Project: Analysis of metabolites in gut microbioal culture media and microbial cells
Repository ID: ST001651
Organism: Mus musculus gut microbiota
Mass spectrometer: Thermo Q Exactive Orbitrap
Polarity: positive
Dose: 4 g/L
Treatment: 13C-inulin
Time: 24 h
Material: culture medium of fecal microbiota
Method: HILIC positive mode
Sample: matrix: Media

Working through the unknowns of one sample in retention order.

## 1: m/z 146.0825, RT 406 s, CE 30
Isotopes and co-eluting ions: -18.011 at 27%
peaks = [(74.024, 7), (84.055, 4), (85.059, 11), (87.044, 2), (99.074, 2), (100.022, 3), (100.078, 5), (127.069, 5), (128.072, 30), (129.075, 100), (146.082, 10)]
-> Mass differences fit H2O to 128.072. Small ions: 74.024 C2H4NO2+.

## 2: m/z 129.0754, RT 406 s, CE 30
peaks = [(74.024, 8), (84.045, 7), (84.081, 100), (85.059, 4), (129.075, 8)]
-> Not annotated.

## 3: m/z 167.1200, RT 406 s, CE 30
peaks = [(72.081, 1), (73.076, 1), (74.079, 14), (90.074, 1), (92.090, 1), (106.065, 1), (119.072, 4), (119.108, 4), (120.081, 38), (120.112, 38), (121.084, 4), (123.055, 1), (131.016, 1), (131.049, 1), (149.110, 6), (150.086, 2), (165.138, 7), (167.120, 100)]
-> Mass differences fit H2O to 149.110.

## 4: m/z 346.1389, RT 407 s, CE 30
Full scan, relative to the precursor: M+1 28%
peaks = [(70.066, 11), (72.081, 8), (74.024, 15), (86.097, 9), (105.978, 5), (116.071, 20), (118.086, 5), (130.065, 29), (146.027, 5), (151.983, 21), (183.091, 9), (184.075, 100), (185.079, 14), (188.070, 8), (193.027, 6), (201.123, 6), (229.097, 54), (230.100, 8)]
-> Formula candidates: C17H20N3O5+ 0.70; C13H26NNaO6P+ 0.11. The first would be C17H19N3O5 as [M+H]+. Under C17H20N3O5+: fragment formulas: 229.097 C13H13N2O2+, 188.070 C11H10NO2+, 184.075 C12H10NO+, 183.091 C12H11N2+, 130.065 C9H8N+, 118.086 C5H12NO2+, 116.071 C5H10NO2+, 105.978 CNO5+, 86.097 C5H12N+, 74.024 C2H4NO2+, 72.081 C4H10N+, 70.066 C4H8N+.

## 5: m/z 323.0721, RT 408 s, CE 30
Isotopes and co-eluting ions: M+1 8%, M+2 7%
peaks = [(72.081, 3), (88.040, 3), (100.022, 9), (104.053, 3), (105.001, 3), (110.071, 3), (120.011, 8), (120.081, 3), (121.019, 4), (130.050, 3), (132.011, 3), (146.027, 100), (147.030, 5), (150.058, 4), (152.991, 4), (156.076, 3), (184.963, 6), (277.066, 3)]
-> Formula candidates: C11H19N2O5S2+ 0.36.

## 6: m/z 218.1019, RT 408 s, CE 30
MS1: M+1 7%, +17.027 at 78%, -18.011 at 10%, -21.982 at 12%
peaks = [(69.071, 6, "C5H9+"), (70.066, 59, "C4H8N+"), (86.061, 71, "C4H8NO+"), (86.097, 15, "C5H12N+"), (87.045, 9, "C4H7O2+"), (103.050, 13), (126.091, 25, "C7H12NO+ loss of C2H4O4"), (132.011, 8), (154.086, 67, "C8H12NO2+ loss of CH2O2 + H2O"), (155.089, 7), (160.042, 7), (172.096, 12, "C8H14NO3+ loss of CH2O2"), (174.022, 11), (184.006, 17), (200.091, 80, "C9H14NO4+ loss of H2O"), (201.095, 9), (202.016, 100), (218.102, 18, "C9H16NO5+ (precursor)")]
-> Likely formula C9H15NO5 ([M+H]+, ion C9H16NO5+).

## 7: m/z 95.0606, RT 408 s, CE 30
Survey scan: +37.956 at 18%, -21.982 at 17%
peaks = [(53.039, 1, "C4H5+ loss of CH2N2"), (55.055, 6, "C4H7+ loss of CN2"), (67.055, 1), (68.050, 12, "C4H6N+ loss of HCN"), (76.095, 1), (95.061, 100, "C5H7N2+ (precursor)")]
-> Likely formula C5H6N2 ([M+H]+, ion C5H7N2+).
Candidates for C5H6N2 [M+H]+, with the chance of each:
3-Pyridinamine, Nc1cccnc1 0.37
2-methylpyrazine, Cc1cnccn1 0.14
not listed 0.49

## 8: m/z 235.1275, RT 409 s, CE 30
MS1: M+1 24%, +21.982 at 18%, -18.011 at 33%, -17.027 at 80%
peaks = [(69.071, 7, "C5H9+"), (86.097, 100, "C5H12N+"), (87.100, 6), (102.046, 10, "C8H6+•"), (103.030, 16), (103.050, 12, "C3H7N2O2+"), (104.034, 20, "C3H6NO3+"), (132.102, 20, "C6H14NO2+"), (135.067, 17), (144.102, 16, "C7H14NO2+ loss of C2H5NO3"), (146.060, 14, "C9H8NO+ loss of H11NO4"), (170.108, 11), (171.112, 15), (172.115, 4), (188.119, 8), (189.122, 12), (190.126, 4), (217.117, 6)]
-> Best ion formula, uncertain: C9H19N2O5+. Another ion of the same compound would help confirm this.

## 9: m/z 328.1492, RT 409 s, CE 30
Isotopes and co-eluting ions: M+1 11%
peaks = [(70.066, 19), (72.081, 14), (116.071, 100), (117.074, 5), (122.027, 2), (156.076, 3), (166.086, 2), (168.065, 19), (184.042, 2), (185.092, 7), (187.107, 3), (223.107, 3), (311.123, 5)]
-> Formula candidates: C14H22N3O6+ 0.68. The first would be C14H21N3O6 as [M+H]+. Under C14H22N3O6+: assigned ions: 185.092 C8H13N2O3+, 168.065 C8H10NO3+, 116.071 C5H10NO2+, 72.081 C4H10N+, 70.066 C4H8N+.

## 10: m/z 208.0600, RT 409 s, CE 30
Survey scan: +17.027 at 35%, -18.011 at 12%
peaks = [(60.045, 6, "C2H6NO+"), (86.061, 3), (88.058, 3), (88.067, 3), (114.055, 4), (118.032, 4), (120.039, 9), (120.066, 6), (139.050, 9), (146.054, 3), (149.060, 3), (161.073, 5), (162.055, 100, "C9H8NO2+ loss of CH2O2"), (163.058, 11), (167.045, 4), (190.050, 7, "C10H8NO3+ loss of H2O"), (206.048, 4), (208.060, 5, "C10H10NO4+ (precursor)")]
-> Best ion formula, uncertain: C10H10NO4+.

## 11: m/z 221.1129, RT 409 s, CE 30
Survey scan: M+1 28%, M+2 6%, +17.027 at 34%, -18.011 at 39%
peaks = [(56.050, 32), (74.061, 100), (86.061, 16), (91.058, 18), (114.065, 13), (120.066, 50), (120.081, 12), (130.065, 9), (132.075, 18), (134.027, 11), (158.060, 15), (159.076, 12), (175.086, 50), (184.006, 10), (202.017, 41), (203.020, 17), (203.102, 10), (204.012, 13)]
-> Small ions: 159.076 C6H11N2O3+, 120.066 C4H10NO3+, 86.061 C4H8NO+, 74.061 C3H8NO+.

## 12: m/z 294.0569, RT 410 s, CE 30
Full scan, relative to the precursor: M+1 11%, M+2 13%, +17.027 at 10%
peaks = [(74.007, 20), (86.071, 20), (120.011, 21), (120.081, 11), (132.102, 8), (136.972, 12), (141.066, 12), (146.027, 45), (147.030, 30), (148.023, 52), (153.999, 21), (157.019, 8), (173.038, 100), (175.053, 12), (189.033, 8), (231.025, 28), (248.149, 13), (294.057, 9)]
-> Small ions: 86.071 C3H8N3+.

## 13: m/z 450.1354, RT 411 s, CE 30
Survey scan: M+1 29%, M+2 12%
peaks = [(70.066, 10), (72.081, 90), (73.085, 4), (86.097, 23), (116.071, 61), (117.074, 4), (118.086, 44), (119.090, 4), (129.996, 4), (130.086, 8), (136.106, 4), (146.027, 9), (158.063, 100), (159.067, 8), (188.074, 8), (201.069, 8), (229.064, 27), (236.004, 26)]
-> Small ions: 130.086 C6H12NO2+, 118.086 C5H12NO2+, 116.071 C5H10NO2+, 86.097 C5H12N+, 72.081 C4H10N+, 70.066 C4H8N+. Commonly read as 86.097 (leucine or isoleucine immonium), though other structures fit. Formula candidates: C17H28N3O7S2+ 0.29.

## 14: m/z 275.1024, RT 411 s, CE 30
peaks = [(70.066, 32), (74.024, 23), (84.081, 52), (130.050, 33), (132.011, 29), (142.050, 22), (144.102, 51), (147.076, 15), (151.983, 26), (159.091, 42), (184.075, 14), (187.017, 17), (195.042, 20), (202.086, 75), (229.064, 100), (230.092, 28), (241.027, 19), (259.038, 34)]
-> Small ions: 159.091 C10H11N2+, 142.050 C6H8NO3+, 130.050 C5H8NO3+, 84.081 C5H10N+, 74.024 C2H4NO2+, 70.066 C4H8N+. Commonly read as 159.091 (tryptophan immonium), 84.081 (lysine or pipecolate immonium), 70.066 (proline immonium), though other structures fit. The spectrum may be mixed.

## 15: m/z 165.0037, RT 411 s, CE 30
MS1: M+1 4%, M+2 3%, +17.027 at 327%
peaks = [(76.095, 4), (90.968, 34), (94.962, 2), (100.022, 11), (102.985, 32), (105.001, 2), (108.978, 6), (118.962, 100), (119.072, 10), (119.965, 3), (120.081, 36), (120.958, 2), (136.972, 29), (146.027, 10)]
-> Mass differences fit C2H4 to 136.972, C2H6O to 118.962.

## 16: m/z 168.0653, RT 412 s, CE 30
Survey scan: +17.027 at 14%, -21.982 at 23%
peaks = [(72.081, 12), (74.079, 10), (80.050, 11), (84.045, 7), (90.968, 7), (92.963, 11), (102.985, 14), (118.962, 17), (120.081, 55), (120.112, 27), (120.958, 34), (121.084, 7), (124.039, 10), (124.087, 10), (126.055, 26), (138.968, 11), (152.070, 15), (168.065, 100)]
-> Ion formula C8H10NO3+; adduct and structure open.

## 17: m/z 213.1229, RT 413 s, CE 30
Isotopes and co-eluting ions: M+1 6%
peaks = [(53.039, 10, "C4H5+"), (57.071, 10, "C4H9+"), (70.066, 88, "C4H8N+"), (72.081, 7, "C4H10N+"), (74.061, 12, "C3H8NO+"), (84.045, 11, "C4H6NO+"), (84.081, 6, "C5H10N+"), (95.050, 14, "C6H7O+"), (105.045, 8, "C6H5N2+"), (110.071, 9), (116.071, 28, "C5H10NO2+ loss of C5H7NO"), (140.070, 9, "C7H10NO2+ loss of C3H7NO"), (141.000, 100), (158.027, 56), (167.081, 7, "C8H11N2O2+ loss of C2H6O"), (167.120, 10), (195.076, 11), (213.123, 39, "C10H17N2O3+ (precursor)")]
-> Likely formula C10H16N2O3 ([M+H]+, ion C10H17N2O3+). Likely class: Carboxylic acids and derivatives.
Candidates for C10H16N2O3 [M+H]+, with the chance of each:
Pro-Pro, O=C(O)C1CCCN1C(=O)C1CCCN1 0.48
not listed 0.52

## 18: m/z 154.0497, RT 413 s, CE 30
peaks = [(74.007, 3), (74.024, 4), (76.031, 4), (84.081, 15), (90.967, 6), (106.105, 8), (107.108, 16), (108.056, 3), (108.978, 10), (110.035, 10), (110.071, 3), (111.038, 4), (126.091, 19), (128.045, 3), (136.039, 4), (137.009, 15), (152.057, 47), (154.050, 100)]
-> Small ions: 110.035 C4H4N3O+, 108.056 C5H6N3+, 74.024 C2H4NO2+. The spectrum may be mixed.

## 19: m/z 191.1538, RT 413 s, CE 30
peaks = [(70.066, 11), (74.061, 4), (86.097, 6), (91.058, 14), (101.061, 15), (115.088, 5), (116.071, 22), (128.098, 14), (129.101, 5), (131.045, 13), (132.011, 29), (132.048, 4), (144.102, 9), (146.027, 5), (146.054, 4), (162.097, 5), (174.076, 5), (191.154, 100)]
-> Small ions: 86.097 C5H12N+, 70.066 C4H8N+. Commonly read as 86.097 (leucine or isoleucine immonium), 70.066 (proline immonium), though other structures fit. The spectrum may be mixed.

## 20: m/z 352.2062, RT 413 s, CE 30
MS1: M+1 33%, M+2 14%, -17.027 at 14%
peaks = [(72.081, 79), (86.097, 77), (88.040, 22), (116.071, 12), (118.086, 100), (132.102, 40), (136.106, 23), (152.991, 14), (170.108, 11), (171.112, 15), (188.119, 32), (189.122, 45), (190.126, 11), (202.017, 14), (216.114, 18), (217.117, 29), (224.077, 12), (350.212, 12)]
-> Small ions: 132.102 C6H14NO2+, 118.086 C5H12NO2+, 116.071 C5H10NO2+, 88.040 C3H6NO2+, 86.097 C5H12N+, 72.081 C4H10N+. Commonly read as 86.097 (leucine or isoleucine immonium), though other structures fit.

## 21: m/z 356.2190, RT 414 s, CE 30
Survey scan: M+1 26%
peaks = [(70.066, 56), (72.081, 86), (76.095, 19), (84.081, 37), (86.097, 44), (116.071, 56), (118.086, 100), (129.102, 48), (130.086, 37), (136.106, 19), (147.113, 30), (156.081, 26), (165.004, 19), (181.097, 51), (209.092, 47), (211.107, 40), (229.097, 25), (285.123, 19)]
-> Small ions: 156.081 C11H10N+, 147.113 C6H15N2O2+, 130.086 C6H12NO2+, 129.102 C6H13N2O+, 118.086 C5H12NO2+, 116.071 C5H10NO2+, 86.097 C5H12N+, 84.081 C5H10N+, 72.081 C4H10N+, 70.066 C4H8N+. Commonly read as 86.097 (leucine or isoleucine immonium), 84.081 (lysine or pipecolate immonium), 70.066 (proline immonium), though other structures fit. Formula candidates: C15H35NO6P+ 0.08.

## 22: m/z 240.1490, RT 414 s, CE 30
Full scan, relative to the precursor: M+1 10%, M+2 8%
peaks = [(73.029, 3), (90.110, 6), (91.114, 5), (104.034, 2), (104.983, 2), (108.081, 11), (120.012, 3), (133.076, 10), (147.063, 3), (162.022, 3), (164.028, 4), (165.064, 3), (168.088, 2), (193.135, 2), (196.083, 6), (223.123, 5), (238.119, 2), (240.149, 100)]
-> [M+H]+ of C15H17N3; best candidate, uncertain: Ditolylguanidine, Cc1ccccc1N=C(N)Nc1ccccc1C.

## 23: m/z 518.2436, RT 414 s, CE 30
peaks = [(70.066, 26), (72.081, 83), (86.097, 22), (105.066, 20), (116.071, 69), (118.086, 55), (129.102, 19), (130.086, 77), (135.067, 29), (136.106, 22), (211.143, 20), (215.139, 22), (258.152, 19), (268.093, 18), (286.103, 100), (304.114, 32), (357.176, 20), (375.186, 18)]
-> Small ions: 135.067 C6H7N4+, 130.086 C6H12NO2+, 129.102 C6H13N2O+, 118.086 C5H12NO2+, 116.071 C5H10NO2+, 105.066 C3H9N2O2+, 86.097 C5H12N+, 72.081 C4H10N+, 70.066 C4H8N+. Commonly read as 86.097 (leucine or isoleucine immonium), 70.066 (proline immonium), though other structures fit.

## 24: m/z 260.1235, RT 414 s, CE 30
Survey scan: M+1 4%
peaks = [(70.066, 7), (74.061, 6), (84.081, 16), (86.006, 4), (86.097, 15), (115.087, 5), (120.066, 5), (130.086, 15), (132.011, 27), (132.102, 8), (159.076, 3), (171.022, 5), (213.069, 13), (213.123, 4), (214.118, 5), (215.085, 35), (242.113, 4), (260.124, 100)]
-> Best ion formula, uncertain: C10H18N3O5+. The call may need more than this one scan.

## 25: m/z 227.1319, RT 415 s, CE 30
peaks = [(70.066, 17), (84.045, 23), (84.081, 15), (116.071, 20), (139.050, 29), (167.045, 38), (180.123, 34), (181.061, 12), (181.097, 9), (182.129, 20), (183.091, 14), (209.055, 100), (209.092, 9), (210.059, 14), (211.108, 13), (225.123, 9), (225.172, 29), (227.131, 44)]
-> Small ions: 84.081 C5H10N+, 70.066 C4H8N+. Commonly read as 70.066 (proline immonium), though other structures fit. The spectrum may be mixed.
